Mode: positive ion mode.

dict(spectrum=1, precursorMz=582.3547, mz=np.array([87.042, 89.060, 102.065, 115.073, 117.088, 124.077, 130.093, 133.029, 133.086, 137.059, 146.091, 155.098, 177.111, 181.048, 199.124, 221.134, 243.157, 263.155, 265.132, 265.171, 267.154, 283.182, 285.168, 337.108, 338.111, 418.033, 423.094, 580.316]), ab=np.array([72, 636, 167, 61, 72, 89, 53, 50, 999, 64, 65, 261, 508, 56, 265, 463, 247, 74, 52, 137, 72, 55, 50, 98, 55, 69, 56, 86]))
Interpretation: By mass alone: 146.091 C5H12N3O2+, 89.060 C4H9O2+. Possible markers: 89.060 (polyethylene glycol unit). RT = 207 s

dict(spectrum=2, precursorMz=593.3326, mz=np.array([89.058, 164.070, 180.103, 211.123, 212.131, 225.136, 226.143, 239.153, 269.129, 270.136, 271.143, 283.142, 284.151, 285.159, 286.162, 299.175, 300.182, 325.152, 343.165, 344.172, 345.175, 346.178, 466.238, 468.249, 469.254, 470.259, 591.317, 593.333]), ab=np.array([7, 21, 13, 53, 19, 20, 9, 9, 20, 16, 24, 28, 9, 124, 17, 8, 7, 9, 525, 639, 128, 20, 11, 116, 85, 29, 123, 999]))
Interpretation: Ion C33H45N4O6+, likely [M+H]+ of C33H44N4O6; structure open. Likely class: Tetrapyrroles and derivatives. RT = 209 s.
Peaks: 211.123 C14H15N2+; 285.159 C17H21N2O2+; 343.165 C19H23N2O4+; 344.172 C19H24N2O4+•; 468.249 C26H34N3O5+ (C7H11NO lost); 469.254 C26H35N3O5+•; 593.333 C33H45N4O6+ precursor
Candidates for C33H44N4O6 [M+H]+, with the chance of each: CCC1=C(C)C(=O)NC1CC1=NC(=Cc2[nH]c(CC3NC(=O)C(CC)C3C)c(C)c2CCC(=O)O)C(CCC(=O)O)=C1C (in silico), p=0.12; CCC=C(C)C(Cc1[nH]c(C=C2N=C(CC3NC(=O)C(C)=C3CC)C(C)=C2CCC(=O)O)c(CCC(=O)O)c1C)NC=O, p=0.04; something else, p=0.84

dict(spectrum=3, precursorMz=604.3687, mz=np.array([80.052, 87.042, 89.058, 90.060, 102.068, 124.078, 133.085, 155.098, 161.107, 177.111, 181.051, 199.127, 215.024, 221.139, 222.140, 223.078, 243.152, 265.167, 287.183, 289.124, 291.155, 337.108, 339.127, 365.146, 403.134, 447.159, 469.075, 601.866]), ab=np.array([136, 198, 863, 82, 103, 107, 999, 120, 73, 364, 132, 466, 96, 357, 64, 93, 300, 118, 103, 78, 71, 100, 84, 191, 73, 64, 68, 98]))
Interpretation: The ion is C30H54NO11+. This scan alone may not settle the call. RT = 209 s

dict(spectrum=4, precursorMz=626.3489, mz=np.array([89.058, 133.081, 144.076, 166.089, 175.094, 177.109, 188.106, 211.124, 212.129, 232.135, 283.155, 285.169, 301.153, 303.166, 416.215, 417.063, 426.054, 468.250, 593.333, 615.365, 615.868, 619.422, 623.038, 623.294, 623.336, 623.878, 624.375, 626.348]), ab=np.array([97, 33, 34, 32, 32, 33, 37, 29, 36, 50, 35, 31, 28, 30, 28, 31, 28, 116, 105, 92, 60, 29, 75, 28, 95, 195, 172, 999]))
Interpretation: Tentative composition C30H53NNaO11+. Another ion of the same compound would help confirm this. RT = 209 s

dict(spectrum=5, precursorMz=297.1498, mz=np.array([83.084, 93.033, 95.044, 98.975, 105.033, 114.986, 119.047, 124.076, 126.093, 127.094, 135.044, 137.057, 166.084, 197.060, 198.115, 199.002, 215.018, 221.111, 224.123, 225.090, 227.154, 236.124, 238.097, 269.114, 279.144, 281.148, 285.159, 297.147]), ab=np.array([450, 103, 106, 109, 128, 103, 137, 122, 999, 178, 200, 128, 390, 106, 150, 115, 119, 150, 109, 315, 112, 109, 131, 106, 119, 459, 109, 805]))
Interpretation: Tentative composition C19H21O3+. This scan alone may not settle the call. Some main peaks are unassigned, so the spectrum may be mixed. RT = 211 s

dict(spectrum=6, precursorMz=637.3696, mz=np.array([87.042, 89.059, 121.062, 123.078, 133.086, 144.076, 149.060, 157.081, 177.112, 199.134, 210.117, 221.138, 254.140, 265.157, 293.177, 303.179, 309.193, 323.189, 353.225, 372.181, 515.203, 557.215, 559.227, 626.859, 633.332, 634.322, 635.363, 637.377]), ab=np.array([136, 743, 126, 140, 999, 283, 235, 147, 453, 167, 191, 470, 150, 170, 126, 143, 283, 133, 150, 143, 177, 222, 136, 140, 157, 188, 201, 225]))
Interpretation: Tentative composition C36H54NaO8+. This scan alone may not settle the call. RT = 211 s

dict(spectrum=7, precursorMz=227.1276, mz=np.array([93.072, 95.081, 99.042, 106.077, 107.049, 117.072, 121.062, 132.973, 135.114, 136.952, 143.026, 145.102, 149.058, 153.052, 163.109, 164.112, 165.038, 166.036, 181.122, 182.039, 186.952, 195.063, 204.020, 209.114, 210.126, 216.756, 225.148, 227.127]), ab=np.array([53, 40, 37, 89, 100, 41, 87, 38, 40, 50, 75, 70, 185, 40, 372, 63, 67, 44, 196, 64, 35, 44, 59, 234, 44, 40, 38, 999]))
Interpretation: The ion is C12H19O4+. RT = 212 s

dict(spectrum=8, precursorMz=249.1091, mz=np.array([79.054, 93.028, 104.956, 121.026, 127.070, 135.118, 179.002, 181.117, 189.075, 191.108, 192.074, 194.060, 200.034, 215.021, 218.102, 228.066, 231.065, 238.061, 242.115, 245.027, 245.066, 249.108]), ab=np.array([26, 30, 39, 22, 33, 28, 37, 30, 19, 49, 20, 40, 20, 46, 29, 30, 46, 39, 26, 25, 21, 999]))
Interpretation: Tentative composition C12H18NaO4+. This scan alone may not settle the call. RT = 213 s

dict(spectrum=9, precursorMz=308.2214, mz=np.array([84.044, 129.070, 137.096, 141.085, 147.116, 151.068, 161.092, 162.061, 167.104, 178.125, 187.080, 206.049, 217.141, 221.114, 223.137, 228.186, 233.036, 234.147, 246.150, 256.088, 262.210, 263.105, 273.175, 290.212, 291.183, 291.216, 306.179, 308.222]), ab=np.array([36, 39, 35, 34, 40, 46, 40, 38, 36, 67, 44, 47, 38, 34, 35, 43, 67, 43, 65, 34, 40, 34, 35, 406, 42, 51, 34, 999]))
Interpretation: Ion C18H30NO3+, likely [M+H]+ of C18H29NO3; structure open. RT = 214 s.
Peaks: 84.044 C4H6NO+; 129.070 C10H9+ (C8H21NO3 lost); 137.096 C9H13O+ (C9H17NO2 lost); 147.116 C11H15+ (C7H15NO3 lost); 228.186 C17H24+•; 246.150 C15H20NO2+ (C3H10O lost); 290.212 C18H28NO2+ (H2O lost); 308.222 C18H30NO3+ precursor
Candidates for C18H29NO3 [M+H]+, with the chance of each: O=C(O)CC1(CN2CC3(CCCCC3)CC2=O)CCCCC1, p=0.48; something else, p=0.52

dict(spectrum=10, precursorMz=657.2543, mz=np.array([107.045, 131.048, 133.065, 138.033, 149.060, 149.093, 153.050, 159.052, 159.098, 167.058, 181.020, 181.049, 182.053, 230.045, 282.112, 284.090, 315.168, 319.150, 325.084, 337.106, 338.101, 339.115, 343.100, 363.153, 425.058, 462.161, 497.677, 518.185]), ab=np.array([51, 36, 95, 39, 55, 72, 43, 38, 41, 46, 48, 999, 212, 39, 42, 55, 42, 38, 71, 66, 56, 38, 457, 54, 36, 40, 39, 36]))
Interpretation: Tentative composition C34H41O13+. RT = 215 s.
Peaks: 133.065 C9H9O+; 149.060 C9H9O2+; 181.049 C9H9O4+; 325.084 C22H13O3+; 337.106 C20H17O5+; 343.100 C15H19O9+

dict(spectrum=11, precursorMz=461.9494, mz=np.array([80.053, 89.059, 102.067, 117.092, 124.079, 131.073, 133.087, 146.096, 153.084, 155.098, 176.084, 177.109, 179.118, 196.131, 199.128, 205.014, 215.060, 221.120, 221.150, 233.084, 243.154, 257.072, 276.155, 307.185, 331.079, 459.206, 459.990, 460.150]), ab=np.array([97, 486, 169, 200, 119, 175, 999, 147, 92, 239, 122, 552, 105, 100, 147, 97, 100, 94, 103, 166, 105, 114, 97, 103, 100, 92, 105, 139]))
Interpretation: By mass alone: 146.096 C10H12N+, 133.087 C6H13O3+, 117.092 C6H13O2+, 89.059 C4H9O2+. Possible markers: 133.087 (polyethylene glycol unit), 89.059 (polyethylene glycol unit). RT = 216 s

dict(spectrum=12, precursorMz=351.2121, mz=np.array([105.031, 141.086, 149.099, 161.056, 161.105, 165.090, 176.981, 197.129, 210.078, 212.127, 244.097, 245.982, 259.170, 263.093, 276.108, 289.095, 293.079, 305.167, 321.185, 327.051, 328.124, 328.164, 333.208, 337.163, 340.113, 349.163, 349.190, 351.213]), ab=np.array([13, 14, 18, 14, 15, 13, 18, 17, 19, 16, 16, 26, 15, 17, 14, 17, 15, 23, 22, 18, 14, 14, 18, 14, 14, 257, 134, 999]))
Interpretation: Tentative composition C18H32NaO5+. This scan alone may not settle the call. RT = 218 s

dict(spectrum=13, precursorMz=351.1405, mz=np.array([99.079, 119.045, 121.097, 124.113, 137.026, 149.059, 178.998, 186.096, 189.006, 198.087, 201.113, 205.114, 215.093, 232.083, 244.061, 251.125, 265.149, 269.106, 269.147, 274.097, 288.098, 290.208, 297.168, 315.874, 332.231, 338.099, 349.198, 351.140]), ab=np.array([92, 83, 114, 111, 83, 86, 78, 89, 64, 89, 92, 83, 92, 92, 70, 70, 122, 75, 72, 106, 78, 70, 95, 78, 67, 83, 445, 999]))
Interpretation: Tentative composition C16H24NaO7+. May be an in-source fragment. RT = 225 s

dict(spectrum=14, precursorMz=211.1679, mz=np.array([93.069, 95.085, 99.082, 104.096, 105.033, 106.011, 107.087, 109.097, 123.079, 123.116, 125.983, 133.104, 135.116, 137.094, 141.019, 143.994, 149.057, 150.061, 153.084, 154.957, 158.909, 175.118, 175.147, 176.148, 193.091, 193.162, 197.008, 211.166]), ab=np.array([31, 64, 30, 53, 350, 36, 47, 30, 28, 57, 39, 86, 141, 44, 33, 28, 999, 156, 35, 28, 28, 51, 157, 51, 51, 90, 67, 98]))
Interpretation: Tentative composition C13H23O2+. This scan alone may not settle the call. Some main peaks are unassigned, so the spectrum may be mixed. RT = 226 s

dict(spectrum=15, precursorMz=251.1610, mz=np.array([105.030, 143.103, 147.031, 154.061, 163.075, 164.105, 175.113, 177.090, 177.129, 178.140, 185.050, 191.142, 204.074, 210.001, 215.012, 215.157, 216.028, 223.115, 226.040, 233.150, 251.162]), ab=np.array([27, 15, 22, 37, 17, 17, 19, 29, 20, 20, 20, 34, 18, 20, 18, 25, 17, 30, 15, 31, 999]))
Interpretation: Tentative composition C13H24NaO3+. This scan alone may not settle the call. RT = 226 s

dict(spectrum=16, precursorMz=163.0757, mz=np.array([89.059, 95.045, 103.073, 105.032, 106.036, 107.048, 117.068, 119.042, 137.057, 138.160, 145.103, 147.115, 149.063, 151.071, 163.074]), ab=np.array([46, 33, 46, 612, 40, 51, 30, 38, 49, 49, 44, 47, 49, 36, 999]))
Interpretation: The ion is C10H11O2+. This scan alone may not settle the call. RT = 227 s

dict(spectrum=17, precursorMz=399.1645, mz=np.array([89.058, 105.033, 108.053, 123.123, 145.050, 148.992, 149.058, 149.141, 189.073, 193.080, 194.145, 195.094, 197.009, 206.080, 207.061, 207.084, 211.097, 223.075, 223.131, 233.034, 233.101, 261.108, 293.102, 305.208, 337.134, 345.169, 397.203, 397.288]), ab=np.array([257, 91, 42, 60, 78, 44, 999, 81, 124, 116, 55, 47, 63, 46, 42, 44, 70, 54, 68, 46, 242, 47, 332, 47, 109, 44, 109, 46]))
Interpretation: Tentative composition C19H27O9+. This scan alone may not settle the call. RT = 231 s

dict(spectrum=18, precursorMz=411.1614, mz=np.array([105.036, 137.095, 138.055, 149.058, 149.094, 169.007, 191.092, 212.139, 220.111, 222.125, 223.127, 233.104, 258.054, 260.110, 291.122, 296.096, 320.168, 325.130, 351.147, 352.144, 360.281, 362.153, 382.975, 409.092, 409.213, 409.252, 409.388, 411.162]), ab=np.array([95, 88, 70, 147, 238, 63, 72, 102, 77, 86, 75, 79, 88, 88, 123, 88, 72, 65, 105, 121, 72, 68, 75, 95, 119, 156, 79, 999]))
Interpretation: Tentative composition C18H28NaO9+. This scan alone may not settle the call. RT = 231 s

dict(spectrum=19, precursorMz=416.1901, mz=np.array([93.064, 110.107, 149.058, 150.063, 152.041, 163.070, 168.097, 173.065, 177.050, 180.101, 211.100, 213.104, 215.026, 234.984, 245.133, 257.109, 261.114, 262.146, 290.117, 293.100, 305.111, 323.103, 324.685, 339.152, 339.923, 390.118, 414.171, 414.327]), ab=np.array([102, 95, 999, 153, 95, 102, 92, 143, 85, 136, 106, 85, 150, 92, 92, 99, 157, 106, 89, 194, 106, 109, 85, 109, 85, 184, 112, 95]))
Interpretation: Tentative composition C20H26N5O5+. This scan alone may not settle the call. RT = 232 s.
Peaks: 149.058 C7H7N3O+•; 168.097 C4H14N3O4+; 177.050 C5H9N2O5+; 180.101 C10H14NO2+; 211.100 C14H13NO+•; 261.114 C18H15NO+•; 262.146 C18H18N2+•; 293.100 C13H15N3O5+•; 305.111 C13H15N5O4+•; 323.103 C18H15N2O4+ (C2H11N3O lost); 339.152 C14H21N5O5+•

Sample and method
Organism: Homo sapiens
Acquired on: maXis
Preparation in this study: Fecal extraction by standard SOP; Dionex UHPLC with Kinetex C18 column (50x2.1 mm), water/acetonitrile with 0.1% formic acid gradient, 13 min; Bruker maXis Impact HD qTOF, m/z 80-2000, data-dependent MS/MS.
Material: feces
Study: Danone fermentation study
Repository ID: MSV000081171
